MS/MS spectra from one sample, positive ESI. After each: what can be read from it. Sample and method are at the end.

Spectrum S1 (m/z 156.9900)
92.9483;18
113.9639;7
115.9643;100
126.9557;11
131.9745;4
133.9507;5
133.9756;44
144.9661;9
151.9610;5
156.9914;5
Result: Likely inorganic or metal-containing ion. Estimated probability 0.80. Retention 791 s.

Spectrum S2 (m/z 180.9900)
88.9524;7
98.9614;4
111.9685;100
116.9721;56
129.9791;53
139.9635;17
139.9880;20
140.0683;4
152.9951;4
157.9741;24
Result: Likely inorganic or metal-containing ion. Estimated probability 0.80. Retention 791 s.

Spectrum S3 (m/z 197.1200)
107.0856;36 C8H11+
113.9638;40
114.9665;17
131.9744;23
133.1013;39 C10H13+
135.1169;56 C10H15+
150.9617;16
161.0963;32 C11H13O+
179.1069;100 C11H15O2+
197.1173;75 C11H17O3+ (precursor)
Result: Likely formula C11H16O3 ([M+H]+, ion C11H17O3+). Estimated probability 0.84. Retention 791 s.
Structure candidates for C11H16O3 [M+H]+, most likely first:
  Loliolide, CC1(C)CC(O)CC2(C)OC(=O)C=C12: 14%
  something else: 86%

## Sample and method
Organism or sample type: Pseudo-nitzschia delicatissima
Instrument: Q-Exactive
Study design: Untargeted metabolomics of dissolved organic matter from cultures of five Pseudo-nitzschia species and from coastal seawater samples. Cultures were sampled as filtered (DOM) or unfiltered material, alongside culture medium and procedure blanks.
This injection: material: culture dissolved organic matter; extract: unfiltered
Data set: Pseudonitzschia Metabolomes
MassIVE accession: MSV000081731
